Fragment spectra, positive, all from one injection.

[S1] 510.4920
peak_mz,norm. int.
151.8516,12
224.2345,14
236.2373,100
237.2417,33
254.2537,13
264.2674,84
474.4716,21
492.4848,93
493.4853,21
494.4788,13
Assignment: The ion is C32H64NO3+. A better scan would help confirm this. RT 9.2 min.

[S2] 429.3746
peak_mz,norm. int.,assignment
90.9761,20,
163.0813,7,
164.0940,5,
165.0914,52,C10H13O2+
166.0925,9,
226.9484,9,
233.1576,7,
261.1861,9,C17H25O2+
427.3081,7,
429.3736,100,precursor
Assignment: Tentative composition C29H49O2+. Confidence 0.55. RT 9.1 min.

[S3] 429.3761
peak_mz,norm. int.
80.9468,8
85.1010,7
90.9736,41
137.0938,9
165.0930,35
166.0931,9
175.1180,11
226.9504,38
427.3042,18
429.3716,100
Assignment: Tentative composition C29H49O2+. A better scan would help confirm this. Much of the strong signal is not assigned to this ion. RT 9.1 min.

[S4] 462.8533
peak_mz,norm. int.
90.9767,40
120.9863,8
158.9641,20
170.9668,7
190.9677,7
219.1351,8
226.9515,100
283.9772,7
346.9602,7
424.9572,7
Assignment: Reads as inorganic or metal-containing ion. A better scan would help confirm this. Confidence 0.71. RT 9.7 min.

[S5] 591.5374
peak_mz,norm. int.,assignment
135.1141,6,
247.2482,9,
248.2488,8,
263.2368,9,C18H31O+
265.2512,32,C18H33O+
311.2938,100,C20H39O2+
312.2977,17,
588.5555,8,
589.5192,8,
589.5448,11,
Assignment: The ion is C38H71O4+. A better scan would help confirm this. Confidence 0.90. RT 9.5 min.

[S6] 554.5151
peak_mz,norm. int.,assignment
216.9227,14,
252.2706,29,C17H34N+
264.2694,90,C18H34N+
265.2709,43,
282.2749,36,
518.4950,31,C34H64NO2+ (loss of 2 H2O)
536.5054,100,C34H66NO3+ (loss of H2O)
537.5139,40,
551.6331,98,
552.6317,19,
Assignment: Likely formula C34H67NO4 ([M+H]+, ion C34H68NO4+). A better scan would help confirm this. Confidence 0.80. RT 9.4 min.

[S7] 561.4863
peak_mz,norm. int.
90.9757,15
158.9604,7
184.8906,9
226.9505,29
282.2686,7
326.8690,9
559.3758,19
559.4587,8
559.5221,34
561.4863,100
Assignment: The ion is C34H66NaO4+. Another ion of the same compound would help confirm this. RT 9.2 min.

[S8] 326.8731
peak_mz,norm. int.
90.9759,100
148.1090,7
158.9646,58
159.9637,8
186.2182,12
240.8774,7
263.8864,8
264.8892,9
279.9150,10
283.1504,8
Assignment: Reads as inorganic or metal-containing ion. A better scan would help confirm this. Confidence 0.73. RT 9.2 min.

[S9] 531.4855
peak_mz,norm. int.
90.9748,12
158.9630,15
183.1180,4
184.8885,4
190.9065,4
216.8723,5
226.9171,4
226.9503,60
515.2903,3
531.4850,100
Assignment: The ion is C32H64N2NaO2+. Another ion of the same compound would help confirm this. RT 9.6 min.

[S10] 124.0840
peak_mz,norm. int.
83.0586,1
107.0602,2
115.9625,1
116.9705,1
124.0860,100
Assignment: Tentative composition C4H11N3Na+. A better scan would help confirm this. RT 9.2 min.

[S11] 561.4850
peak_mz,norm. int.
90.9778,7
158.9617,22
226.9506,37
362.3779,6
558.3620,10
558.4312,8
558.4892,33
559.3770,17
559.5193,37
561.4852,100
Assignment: The ion is C34H66NaO4+. Another ion of the same compound would help confirm this. Much of the strong signal is not assigned to this ion. RT 9.3 min.

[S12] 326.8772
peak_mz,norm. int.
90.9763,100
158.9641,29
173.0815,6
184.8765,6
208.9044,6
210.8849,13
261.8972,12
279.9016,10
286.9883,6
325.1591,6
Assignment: Likely salt cluster ion: C2H6O6Cl2Na4K+. Confidence 0.97. RT 9.3 min.

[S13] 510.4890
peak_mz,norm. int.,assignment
236.2380,44,C16H30N+
237.2370,10,
252.2705,9,C17H34N+
264.2684,76,C18H34N+
265.2747,15,
282.2756,12,
474.4638,8,C32H60NO+ (loss of 2 H2O)
492.4762,100,C32H62NO2+ (loss of H2O)
493.4832,47,
494.4883,9,
Assignment: Tentatively the lipid Cer 32:1;O2 (C32H63NO3, [M+H]+). Confidence 0.56. RT 9.2 min.

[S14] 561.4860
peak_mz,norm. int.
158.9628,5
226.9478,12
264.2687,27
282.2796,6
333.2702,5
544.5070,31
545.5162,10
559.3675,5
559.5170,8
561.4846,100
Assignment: Tentative composition C34H66NaO4+. Another ion of the same compound would help confirm this. RT 9.3 min.

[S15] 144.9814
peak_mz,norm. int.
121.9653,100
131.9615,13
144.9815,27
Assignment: Reads as inorganic or metal-containing ion. Confidence 0.80. RT 9.6 min.

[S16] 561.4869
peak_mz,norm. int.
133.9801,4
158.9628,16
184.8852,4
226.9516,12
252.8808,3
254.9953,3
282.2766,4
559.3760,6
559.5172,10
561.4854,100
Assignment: The ion is C34H66NaO4+. Another ion of the same compound would help confirm this. RT 9.3 min.

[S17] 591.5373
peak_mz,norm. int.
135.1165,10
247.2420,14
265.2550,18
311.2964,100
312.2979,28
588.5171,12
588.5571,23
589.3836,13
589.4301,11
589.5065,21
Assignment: Tentative composition C38H71O4+. RT 9.5 min.

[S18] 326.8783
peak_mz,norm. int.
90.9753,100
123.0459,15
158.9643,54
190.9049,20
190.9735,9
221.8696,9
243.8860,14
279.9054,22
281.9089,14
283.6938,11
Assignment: Reads as inorganic or metal-containing ion. A better scan would help confirm this. Confidence 0.70. RT 9.2 min.

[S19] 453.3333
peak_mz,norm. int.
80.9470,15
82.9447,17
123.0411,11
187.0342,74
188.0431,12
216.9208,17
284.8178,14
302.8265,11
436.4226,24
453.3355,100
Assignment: Tentative composition C30H45O3+. A better scan would help confirm this. Much of the strong signal is not assigned to this ion. RT 9.1 min.

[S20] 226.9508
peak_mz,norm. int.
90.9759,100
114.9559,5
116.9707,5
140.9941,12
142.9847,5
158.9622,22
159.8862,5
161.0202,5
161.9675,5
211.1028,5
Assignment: Likely salt cluster ion: C3HO4F3Na3+. A better scan would help confirm this. Confidence 0.95. RT 9.3 min.

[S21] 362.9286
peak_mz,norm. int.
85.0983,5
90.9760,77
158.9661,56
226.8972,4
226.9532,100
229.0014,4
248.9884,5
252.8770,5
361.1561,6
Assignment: Reads as inorganic or metal-containing ion. Confidence 0.80. RT 9.6 min.

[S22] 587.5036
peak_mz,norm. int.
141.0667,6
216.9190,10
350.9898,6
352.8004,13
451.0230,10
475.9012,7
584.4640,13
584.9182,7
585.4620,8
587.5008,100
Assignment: Tentative composition C38H67O4+. A better scan would help confirm this. RT 9.7 min.

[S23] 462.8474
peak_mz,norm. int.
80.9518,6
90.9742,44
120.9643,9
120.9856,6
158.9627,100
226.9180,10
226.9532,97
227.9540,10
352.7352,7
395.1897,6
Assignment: Reads as inorganic or metal-containing ion. Confidence 0.80. RT 9.6 min.

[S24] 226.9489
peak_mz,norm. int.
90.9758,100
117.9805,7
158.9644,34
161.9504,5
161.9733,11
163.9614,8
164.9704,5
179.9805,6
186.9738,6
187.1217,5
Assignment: Reads as inorganic or metal-containing ion. A better scan would help confirm this. Confidence 0.71. RT 9.2 min.

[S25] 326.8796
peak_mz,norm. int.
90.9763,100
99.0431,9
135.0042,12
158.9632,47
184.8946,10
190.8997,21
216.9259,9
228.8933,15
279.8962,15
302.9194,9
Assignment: Likely salt cluster ion: C2H6O6Cl2Na4K+. A better scan would help confirm this. Confidence 0.92. RT 9.2 min.

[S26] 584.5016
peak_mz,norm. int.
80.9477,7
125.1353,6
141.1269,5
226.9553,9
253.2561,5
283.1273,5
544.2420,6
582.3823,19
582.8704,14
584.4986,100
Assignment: The ion is C36H67NNaO3+. Another ion of the same compound would help confirm this. RT 9.3 min.

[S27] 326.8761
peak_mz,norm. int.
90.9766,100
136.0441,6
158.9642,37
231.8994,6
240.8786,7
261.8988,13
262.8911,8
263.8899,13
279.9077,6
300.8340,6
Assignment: Likely salt cluster ion: C2H6O6Cl2Na4K+. Confidence 0.97. RT 9.3 min.

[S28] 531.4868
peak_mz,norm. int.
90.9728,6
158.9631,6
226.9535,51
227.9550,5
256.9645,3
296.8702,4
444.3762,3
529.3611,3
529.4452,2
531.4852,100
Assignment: The ion is C32H64N2NaO2+. Another ion of the same compound would help confirm this. RT 9.6 min.

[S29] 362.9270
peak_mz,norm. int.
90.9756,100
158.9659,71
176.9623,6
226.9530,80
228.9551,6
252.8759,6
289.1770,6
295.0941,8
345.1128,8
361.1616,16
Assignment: Reads as inorganic or metal-containing ion. Confidence 0.80. RT 9.7 min.

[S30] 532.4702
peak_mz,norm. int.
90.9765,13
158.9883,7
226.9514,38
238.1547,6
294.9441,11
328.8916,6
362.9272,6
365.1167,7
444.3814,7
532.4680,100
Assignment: The ion is C32H63NNaO3+. Another ion of the same compound would help confirm this. RT 9.2 min.

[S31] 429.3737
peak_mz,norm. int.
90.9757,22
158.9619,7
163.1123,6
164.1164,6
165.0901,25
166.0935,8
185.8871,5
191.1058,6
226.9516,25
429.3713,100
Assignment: Tentative composition C29H49O2+. RT 9.1 min.

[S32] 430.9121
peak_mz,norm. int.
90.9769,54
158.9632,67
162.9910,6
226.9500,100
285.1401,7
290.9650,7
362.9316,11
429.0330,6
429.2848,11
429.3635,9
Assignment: Reads as inorganic or metal-containing ion. Confidence 0.80. RT 9.6 min.

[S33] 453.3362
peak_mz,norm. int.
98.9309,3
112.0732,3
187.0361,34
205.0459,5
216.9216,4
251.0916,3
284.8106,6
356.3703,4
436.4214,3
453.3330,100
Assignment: Tentative composition C30H45O3+. RT 9.1 min.

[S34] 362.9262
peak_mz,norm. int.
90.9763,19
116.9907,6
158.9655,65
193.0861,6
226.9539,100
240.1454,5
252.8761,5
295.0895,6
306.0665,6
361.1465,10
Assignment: Reads as inorganic or metal-containing ion. Confidence 0.80. RT 9.5 min.

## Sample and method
Source: Homo sapiens
MS platform: impact
Study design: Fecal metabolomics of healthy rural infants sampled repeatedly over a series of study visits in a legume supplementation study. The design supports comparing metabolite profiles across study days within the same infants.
Sample metadata: time: day 6; material: feces; clinical group: healthy; method: C18 reverse phase, ESI positive, Maxis Impact HD; extract: ethanol-water (9:1)
Data set: Malawi Legume Study
Keywords: Stool, metabolomics
